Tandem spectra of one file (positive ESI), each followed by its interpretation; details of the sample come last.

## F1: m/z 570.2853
**++++ [above 60% of base peak]** 184.0742 [C5H15NO4P+]
**+++ [25-60%]** 185.0777; 385.2753
**++ [5-25%]** 104.1078 [C5H14NO+]; 186.0787
**+ [below 5%]** 79.0550; 86.0973; 88.0402; 91.0550; 93.0706; 105.0706; 125.0005; 509.2069; 552.3338
Result: A weak lead: LPS 22:6, C28H44NO9P, [M+H]+. A better scan would help confirm this. Estimated probability 0.66. The spectrum may be mixed. tR 92 s. Collision energy 25.

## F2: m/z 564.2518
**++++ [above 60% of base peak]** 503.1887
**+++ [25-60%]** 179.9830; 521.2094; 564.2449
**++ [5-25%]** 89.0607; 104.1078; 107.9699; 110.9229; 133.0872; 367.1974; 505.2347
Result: By mass alone: 133.0872 C6H13O3+, 104.1078 C5H14NO+, 89.0607 C4H9O2+. tR 97 s. Collision energy 25.

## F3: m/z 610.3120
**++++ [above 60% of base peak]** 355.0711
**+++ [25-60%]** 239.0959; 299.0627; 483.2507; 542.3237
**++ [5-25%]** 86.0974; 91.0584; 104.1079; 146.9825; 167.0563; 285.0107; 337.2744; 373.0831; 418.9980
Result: Reads as siloxane background ion. Estimated probability 0.95. The spectrum may be mixed. tR 102 s. Collision energy 25.

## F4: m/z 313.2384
**++++ [above 60% of base peak]** 271.2281; 277.2165; 295.2283 [C18H31O3+ loss of H2O]
**+++ [25-60%]** 81.0709 [C6H9+]; 83.0865 [C6H11+]; 85.1022 [C6H13+]; 95.0865 [C7H11+]; 97.1020 [C7H13+]; 109.1019 [C8H13+]; 111.1181 [C8H15+]; 114.8939; 121.1022 [C9H13+]; 123.1176 [C9H15+]; 271.1933 [C15H27O4+ loss of C3H6]
Result: The ion is C18H33O4+. Estimated probability 0.97. The spectrum may be mixed. tR 78 s. Collision energy 25.

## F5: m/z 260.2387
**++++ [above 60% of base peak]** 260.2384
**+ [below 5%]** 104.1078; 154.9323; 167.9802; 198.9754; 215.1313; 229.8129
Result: Best ion formula, uncertain: C18H30N+. This ion alone may not settle the call. tR 118 s. Collision energy 25.

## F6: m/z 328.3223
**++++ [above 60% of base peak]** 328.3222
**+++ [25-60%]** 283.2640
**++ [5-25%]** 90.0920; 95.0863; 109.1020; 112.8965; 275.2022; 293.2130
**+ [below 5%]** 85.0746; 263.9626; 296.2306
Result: The ion is C20H42NO2+. This ion alone may not settle the call. tR 80 s. Collision energy 25.

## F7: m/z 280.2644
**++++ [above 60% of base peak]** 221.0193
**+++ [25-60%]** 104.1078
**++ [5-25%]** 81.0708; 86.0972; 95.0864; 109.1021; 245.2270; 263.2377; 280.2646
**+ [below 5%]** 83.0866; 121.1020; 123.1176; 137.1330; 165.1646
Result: Best ion formula, uncertain: C18H34NO+. The spectrum may be mixed. tR 104 s. Collision energy 25.

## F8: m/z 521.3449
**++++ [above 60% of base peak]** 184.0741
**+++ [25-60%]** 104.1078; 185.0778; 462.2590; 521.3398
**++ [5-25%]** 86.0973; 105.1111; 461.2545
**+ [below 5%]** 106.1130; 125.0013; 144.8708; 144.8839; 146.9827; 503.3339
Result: A weak lead: LPC 18:2, C26H50NO7P, [M+H]+. The selected precursor is its M+1 isotope peak. Estimated probability 0.67. tR 125 s. Collision energy 25.

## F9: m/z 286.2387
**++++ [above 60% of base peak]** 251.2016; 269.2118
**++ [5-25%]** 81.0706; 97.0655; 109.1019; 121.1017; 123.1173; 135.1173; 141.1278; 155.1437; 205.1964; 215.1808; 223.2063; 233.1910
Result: Ion C16H32NO3+, likely [M+NH4]+ of C16H28O3; structure open. tR 128 s. Collision energy 25.

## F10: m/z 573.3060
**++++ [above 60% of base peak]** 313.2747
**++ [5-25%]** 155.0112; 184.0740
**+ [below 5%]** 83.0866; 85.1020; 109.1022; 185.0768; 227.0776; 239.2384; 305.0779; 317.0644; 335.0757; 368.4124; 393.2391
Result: Best ion formula, uncertain: C25H50O12P+. This ion alone may not settle the call. tR 99 s. Collision energy 25.

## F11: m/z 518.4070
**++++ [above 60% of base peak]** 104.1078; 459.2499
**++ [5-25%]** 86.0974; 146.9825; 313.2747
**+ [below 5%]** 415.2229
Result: By mass alone: 104.1078 C5H14NO+, 86.0974 C5H12N+. The spectrum may be mixed. tR 129 s. Collision energy 25.

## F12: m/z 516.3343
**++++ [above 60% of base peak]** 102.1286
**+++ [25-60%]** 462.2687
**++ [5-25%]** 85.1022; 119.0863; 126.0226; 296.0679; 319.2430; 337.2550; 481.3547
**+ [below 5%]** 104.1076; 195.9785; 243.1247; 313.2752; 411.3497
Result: By mass alone: 119.0863 C9H11+, 102.1286 C6H16N+, 85.1022 C6H13+. tR 74 s. Collision energy 25.

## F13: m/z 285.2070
**++++ [above 60% of base peak]** 81.0710 [C6H9+]; 95.0863 [C7H11+]; 153.0419; 243.1600; 249.1847; 267.1971 [C16H27O3+ loss of H2O]
**+++ [25-60%]** 83.0865 [C6H11+]; 107.0863 [C8H11+]; 121.1019 [C9H13+]; 147.1174 [C11H15+]; 161.1331; 165.1283 [C11H17O+]; 203.1813 [C15H23+ loss of CH6O4]; 239.2025 [C15H27O2+ loss of CH2O2]
Result: The ion is C16H29O4+. Estimated probability 0.98. tR 127 s. Collision energy 25.

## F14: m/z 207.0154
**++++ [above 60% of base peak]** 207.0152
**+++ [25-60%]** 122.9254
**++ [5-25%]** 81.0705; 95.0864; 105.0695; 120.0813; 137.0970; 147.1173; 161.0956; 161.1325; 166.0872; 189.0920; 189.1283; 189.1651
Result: Unassigned. tR 85 s. Collision energy 25.

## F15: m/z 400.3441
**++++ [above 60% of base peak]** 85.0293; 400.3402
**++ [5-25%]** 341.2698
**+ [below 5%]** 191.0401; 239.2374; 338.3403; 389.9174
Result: By mass alone: 85.0293 C4H5O2+. Ranked ion formulas (unconfirmed): C23H46NO4+ (score 0.59, explains 44%). tR 120 s. Collision energy 25.

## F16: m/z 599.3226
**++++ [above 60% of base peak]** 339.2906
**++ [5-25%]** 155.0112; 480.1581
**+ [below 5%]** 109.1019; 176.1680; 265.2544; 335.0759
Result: The ion is C27H52O12P+. tR 106 s. Collision energy 25.

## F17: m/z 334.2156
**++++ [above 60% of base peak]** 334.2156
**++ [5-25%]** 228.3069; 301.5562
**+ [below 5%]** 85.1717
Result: The ion is C18H33KNO2+. This ion alone may not settle the call. tR 95 s. Collision energy 25.

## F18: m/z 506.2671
**++++ [above 60% of base peak]** 104.1079 [C5H14NO+]
**+++ [25-60%]** 447.1917; 506.2654 [C22H46KNO7P+ precursor]
**++ [5-25%]** 86.0973 [C5H12N+]; 162.9565 [C2H5KO4P+]; 184.0741
**+ [below 5%]** 229.9541; 488.0010
Result: A weak lead: LPC 14:0, C22H46NO7P, [M+K]+. Estimated probability 0.63. tR 93 s. Collision energy 25.

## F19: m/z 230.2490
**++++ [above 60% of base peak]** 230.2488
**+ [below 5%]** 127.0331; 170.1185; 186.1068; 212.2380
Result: Best ion formula, uncertain: C14H32NO+. tR 77 s. Collision energy 25.

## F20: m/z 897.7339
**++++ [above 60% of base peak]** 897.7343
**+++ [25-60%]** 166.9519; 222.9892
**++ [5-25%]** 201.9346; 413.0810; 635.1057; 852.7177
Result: Best ion formula, uncertain: C55H102KO6+. This ion alone may not settle the call. tR 76 s. Collision energy 25.

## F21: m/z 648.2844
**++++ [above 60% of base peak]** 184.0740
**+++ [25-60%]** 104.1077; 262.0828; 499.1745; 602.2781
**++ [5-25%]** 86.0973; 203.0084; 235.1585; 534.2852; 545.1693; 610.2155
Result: By mass alone: 104.1077 C5H14NO+, 86.0973 C5H12N+. tR 124 s. Collision energy 25.

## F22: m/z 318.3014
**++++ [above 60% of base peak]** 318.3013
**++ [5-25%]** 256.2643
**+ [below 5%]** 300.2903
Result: The ion is C18H40NO3+. A better scan would help confirm this. tR 73 s. Collision energy 25.

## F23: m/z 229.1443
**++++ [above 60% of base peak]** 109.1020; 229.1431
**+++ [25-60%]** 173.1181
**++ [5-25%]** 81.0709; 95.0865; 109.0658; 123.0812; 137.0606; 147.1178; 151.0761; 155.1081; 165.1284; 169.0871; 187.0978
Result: Precursor loses C3H6 to 187.0978, CH2O2 + H2O to 165.1284. Ranked ion formulas (unconfirmed): C12H21O4+ (score 0.83, explains 88%). The first would be C12H20O4 as [M+H]+. If C12H21O4+: main product ions: 187.0978 C9H15O4+, 173.1181 C9H17O3+, 169.0871 C9H13O3+, 165.1284 C11H17O+, 155.1081 C9H15O2+, 151.0761 C9H11O2+, 147.1178 C11H15+, 123.0812 C8H11O+, 109.1020 C8H13+, 109.0658 C7H9O+, 95.0865 C7H11+, 81.0709 C6H9+. tR 124 s. Collision energy 25.

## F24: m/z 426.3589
**++++ [above 60% of base peak]** 426.3600 [C25H48NO4+ precursor]
**+++ [25-60%]** 85.0293 [C4H5O2+]
**++ [5-25%]** 367.2874 [C22H39O4+ loss of C3H9N]
**+ [below 5%]** 119.0472; 136.9560
Result: Best ion formula, uncertain: C25H48NO4+. Estimated probability 0.90. tR 128 s. Collision energy 25.

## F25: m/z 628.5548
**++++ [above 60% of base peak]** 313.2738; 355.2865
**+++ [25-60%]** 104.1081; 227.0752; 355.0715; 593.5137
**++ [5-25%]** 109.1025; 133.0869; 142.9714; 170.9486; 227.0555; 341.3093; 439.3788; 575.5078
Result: The ion is C37H74NO6+. tR 116 s. Collision energy 25.

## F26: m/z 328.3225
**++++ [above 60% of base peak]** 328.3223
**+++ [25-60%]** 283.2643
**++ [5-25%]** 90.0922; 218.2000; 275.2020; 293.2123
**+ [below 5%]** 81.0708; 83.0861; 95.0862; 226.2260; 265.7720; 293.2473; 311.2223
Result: The ion is C20H42NO2+. tR 113 s. Collision energy 25.

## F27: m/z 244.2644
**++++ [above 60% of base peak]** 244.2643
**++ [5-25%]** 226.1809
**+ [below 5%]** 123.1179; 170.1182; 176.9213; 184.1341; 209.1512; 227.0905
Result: Best ion formula, uncertain: C15H34NO+. tR 82 s. Collision energy 25.

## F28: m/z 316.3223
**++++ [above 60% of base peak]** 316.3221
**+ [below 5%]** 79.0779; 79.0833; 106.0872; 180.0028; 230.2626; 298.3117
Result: Best ion formula, uncertain: C19H42NO2+. tR 105 s. Collision energy 25.

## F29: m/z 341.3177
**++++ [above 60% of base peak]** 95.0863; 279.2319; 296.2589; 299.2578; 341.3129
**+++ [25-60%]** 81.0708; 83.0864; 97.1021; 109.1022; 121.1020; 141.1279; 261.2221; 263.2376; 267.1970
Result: By mass alone: 121.1020 C9H13+, 109.1022 C8H13+, 97.1021 C7H13+, 95.0863 C7H11+, 83.0864 C6H11+, 81.0708 C6H9+. tR 94 s. Collision energy 25.

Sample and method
Sample origin: Mus musculus
Acquired on: Thermo Q Exactive Plus Orbitrap
Material: liver
Time: 16 weeks
Method: positive mode, reversed phase C18
Genotype: wild type
Treatment: normal diet
Data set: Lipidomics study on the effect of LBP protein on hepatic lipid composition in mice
